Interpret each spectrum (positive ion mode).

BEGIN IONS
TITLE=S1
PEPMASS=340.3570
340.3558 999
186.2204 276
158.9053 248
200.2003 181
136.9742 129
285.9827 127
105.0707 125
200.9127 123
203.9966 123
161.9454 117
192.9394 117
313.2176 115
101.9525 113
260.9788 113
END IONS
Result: Best ion formula, uncertain: C22H46NO+. Much of the strong signal is not assigned to this ion. RT 493 s.

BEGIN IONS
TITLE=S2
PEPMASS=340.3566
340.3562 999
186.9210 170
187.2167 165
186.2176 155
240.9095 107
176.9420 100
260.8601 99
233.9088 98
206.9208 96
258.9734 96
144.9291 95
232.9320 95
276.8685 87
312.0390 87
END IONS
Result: Best ion formula, uncertain: C22H46NO+. A better scan would help confirm this. RT 501 s.

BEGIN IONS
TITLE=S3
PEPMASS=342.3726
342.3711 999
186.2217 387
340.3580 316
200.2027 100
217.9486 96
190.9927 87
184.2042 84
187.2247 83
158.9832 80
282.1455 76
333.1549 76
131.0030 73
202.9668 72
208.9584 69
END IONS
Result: Best ion formula, uncertain: C22H48NO+. RT 508 s.

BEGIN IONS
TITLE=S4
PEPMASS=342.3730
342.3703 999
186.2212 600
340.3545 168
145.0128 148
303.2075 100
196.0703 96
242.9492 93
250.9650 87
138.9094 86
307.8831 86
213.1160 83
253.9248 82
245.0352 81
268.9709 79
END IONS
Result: Best ion formula, uncertain: C22H48NO+. RT 520 s.

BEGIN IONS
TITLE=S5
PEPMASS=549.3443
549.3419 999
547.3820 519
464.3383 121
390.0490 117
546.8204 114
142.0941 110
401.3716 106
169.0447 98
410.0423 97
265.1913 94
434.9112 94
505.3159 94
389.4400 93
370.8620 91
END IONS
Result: No confident formula. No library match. RT 533 s.

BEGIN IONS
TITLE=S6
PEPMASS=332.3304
240.2674 999 C16H34N+ (loss of C7H8)
332.3286 775 C23H42N+ (precursor)
119.0848 318 C9H11+
241.2750 186
91.0523 149
186.9219 102
212.2337 81
51.0471 74
229.9715 74
263.0924 74
65.9925 73
190.8828 73
263.9033 68
230.9836 67
END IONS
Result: [M]+ of C23H42N; a weak lead is Benzyl-dimethyl-tetradecylammonium, CCCCCCCCCCCCCC[N+](C)(C)Cc1ccccc1 or something close to it. (p = 0.56). RT 572 s.
Possible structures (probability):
- Benzyl-dimethyl-tetradecylammonium, CCCCCCCCCCCCCC[N+](C)(C)Cc1ccccc1 as [M]+ (0.56)
- N-benzylhexadecan-1-amine, CCCCCCCCCCCCCCCCNCc1ccccc1 as [M+H]+ (0.09)
- Piptamine(antibiotic), CCCCCCCCCCCCCCCN(C)Cc1ccccc1 as [M+H]+ (0.06)
- other (0.29)

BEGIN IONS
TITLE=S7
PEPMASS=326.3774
186.2205 999 C12H28N+
326.3773 872 C22H48N+ (precursor)
187.2248 141
218.9547 83
187.1315 53
98.9842 50
184.2076 47
211.8656 46
116.9566 45
126.9505 45
262.9311 45
128.8929 44
186.9220 44
206.9265 44
END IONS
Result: [M]+ of C22H48N; a weak lead is Didecyl-dimethylammonium, CCCCCCCCCC[N+](C)(C)CCCCCCCCCC or something close to it. (p = 0.62). RT 594 s.
Possible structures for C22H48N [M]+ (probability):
- Didecyl-dimethylammonium, CCCCCCCCCC[N+](C)(C)CCCCCCCCCC (0.62)
- other (0.38)

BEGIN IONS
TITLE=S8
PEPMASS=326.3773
186.2221 999 C12H28N+
326.3765 884 C22H48N+ (precursor)
187.2270 108
238.9087 83
131.0007 82
133.8245 77
244.1918 76
225.9837 74
306.9585 73
264.9291 72
159.8778 71
236.9501 71
213.9272 69
184.9381 68
END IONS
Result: [M]+ of C22H48N; a weak lead is Didecyl-dimethylammonium, CCCCCCCCCC[N+](C)(C)CCCCCCCCCC or something close to it. (p = 0.56). RT 596 s.
Possible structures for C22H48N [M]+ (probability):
- Didecyl-dimethylammonium, CCCCCCCCCC[N+](C)(C)CCCCCCCCCC (0.56)
- other (0.44)

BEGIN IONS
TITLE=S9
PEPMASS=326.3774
326.3773 999 C22H48N+ (precursor)
186.2214 249 C12H28N+
187.2245 47
184.2070 46
262.9277 13
183.0133 12
107.0823 12
296.8989 12
274.0244 11
162.9627 11
181.9299 11
204.8959 11
282.1020 11
290.9109 11
END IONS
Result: [M]+ of C22H48N; a weak lead is Didecyl-dimethylammonium, CCCCCCCCCC[N+](C)(C)CCCCCCCCCC or something close to it. (p = 0.56). RT 634 s.
Possible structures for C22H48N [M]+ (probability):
- Didecyl-dimethylammonium, CCCCCCCCCC[N+](C)(C)CCCCCCCCCC (0.56)
- other (0.44)

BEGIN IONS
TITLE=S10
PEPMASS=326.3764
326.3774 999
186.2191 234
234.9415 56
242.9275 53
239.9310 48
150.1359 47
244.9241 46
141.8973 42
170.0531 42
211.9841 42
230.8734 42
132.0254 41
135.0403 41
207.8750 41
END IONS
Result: Best ion formula, uncertain: C22H48N+. RT 668 s.

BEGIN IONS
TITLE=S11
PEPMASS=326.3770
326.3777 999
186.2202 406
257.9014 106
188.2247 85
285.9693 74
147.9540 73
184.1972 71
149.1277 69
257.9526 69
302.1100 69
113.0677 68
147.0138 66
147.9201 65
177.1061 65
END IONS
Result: [M]+ of C22H48N; a weak lead is Didecyl-dimethylammonium, CCCCCCCCCC[N+](C)(C)CCCCCCCCCC or something close to it. RT 699 s.

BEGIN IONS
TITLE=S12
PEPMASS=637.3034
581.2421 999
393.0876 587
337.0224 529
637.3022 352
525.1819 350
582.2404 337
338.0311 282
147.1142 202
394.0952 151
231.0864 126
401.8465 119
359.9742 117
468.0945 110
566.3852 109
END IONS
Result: Best ion formula, uncertain: C23H46N6NaO13+. A better scan would help confirm this. RT 705 s.

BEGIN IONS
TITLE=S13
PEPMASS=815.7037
184.0735 999 C5H15NO4P+
185.0771 134
170.8949 118
493.8662 117
315.0060 115
161.8518 113
180.2239 113
528.9349 111
134.9989 104
633.5878 104
676.6494 103
184.1297 101
677.0364 97
436.8270 95
END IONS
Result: Best ion formula, uncertain: C47H96N2O6P+. A better scan would help confirm this. (p = 0.78). RT 749 s.

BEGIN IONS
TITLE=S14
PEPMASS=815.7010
184.0750 999 C12H10NO+
207.9908 161
530.9598 101
341.3119 100
404.9162 100
462.8473 98
305.0644 95
415.7324 88
657.0059 88
442.8712 83
613.8274 83
782.1609 80
151.1129 79
262.9438 79
END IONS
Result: Probably SM 42:1;O2, C47H95N2O6P, as [M+H]+. (p = 0.74). RT 757 s.

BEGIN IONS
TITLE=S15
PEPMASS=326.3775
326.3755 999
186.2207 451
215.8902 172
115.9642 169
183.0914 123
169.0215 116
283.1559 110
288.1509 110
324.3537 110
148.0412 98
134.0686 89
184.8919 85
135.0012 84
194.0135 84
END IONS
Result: [M]+ of C22H48N; a weak lead is Didecyl-dimethylammonium, CCCCCCCCCC[N+](C)(C)CCCCCCCCCC or something close to it. RT 765 s.

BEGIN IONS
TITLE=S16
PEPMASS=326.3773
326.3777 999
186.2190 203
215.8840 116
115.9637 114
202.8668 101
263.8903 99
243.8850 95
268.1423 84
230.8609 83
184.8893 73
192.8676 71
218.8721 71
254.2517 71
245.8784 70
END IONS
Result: Best ion formula, uncertain: C22H48N+. RT 812 s.

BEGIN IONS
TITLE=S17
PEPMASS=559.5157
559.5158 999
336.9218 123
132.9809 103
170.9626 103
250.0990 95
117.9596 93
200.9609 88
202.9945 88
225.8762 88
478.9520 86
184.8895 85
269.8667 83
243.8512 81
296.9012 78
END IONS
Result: Best ion formula, uncertain: C34H68N2NaO2+. Another ion of the same compound would help confirm this. RT 840 s.

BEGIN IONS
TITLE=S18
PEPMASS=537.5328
282.2785 999 C18H36NO+
299.3039 273 C18H39N2O+
281.2946 202 C18H37N2+
264.2616 100
537.5390 77 C34H69N2O2+ (precursor)
283.2813 75
284.8182 69
284.2777 51
298.0318 43
108.0871 40
170.9965 40
216.0986 39
253.2722 39
282.8213 38
END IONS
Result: Ion C34H69N2O2+, likely [M+H]+ of C34H68N2O2; structure open. (p = 0.81). RT 843 s.
Possible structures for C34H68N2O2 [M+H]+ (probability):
- N-[2-(hexadecanoylamino)ethyl]hexadecanamide, CCCCCCCCCCCCCCCC(=O)NCCNC(=O)CCCCCCCCCCCCCCC (0.38)
- 2-hexyl-N-[2-(2-hexyldecanoylamino)ethyl]decanamide, CCCCCCCCC(CCCCCC)C(=O)NCCNC(=O)C(CCCCCC)CCCCCCCC (0.04)
- other (0.58)

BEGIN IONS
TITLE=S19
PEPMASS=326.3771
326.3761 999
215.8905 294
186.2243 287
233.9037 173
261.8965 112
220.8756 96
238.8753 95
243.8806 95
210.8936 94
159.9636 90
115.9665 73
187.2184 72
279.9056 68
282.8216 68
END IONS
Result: Best ion formula, uncertain: C22H48N+. RT 859 s.

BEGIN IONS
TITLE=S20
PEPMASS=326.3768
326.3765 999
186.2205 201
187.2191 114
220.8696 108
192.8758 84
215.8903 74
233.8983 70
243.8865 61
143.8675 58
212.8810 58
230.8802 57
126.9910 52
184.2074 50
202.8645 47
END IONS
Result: Best ion formula, uncertain: C22H48N+. RT 893 s.

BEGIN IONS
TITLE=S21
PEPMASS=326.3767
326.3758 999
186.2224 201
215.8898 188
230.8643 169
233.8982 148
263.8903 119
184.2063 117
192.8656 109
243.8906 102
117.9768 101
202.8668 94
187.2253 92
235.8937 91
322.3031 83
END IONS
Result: Best ion formula, uncertain: C22H48N+. RT 923 s.

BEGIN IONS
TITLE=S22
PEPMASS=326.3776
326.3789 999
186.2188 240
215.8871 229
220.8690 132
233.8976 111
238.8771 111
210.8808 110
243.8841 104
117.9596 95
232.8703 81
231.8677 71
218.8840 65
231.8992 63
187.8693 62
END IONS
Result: Best ion formula, uncertain: C22H48N+. Much of the strong signal is not assigned to this ion. RT 955 s.

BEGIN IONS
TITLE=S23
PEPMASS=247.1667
124.0864 999 C6H10N3+
148.0865 441 C8H10N3+ (loss of C4H9N3)
165.1114 231
107.0606 124 C6H7N2+
125.0888 105
189.1107 55
149.0863 42
206.1408 36
166.1162 32
150.0849 21
190.1165 18
123.8571 17
159.0913 16
166.0747 16
END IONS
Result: Best ion formula, uncertain: C12H19N6+. The call may need more than this one scan. (p = 0.76). RT 978 s.

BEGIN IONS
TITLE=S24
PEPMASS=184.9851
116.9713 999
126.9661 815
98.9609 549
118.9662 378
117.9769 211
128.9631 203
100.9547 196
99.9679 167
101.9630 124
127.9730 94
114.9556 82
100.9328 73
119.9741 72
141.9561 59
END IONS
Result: Likely inorganic or metal-containing ion. (p = 0.80). RT 980 s.

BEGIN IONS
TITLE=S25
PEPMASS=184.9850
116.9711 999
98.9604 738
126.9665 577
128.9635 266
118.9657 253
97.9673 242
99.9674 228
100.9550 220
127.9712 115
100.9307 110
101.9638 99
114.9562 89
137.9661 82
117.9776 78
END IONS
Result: Likely inorganic or metal-containing ion. A better scan would help confirm this. (p = 0.78). RT 982 s.

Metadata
Organism listed for the study: Mus musculus
MS platform: maXis
Preparation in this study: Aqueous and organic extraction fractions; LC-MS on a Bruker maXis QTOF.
Study: Mouse dataset
Keywords: Mouse
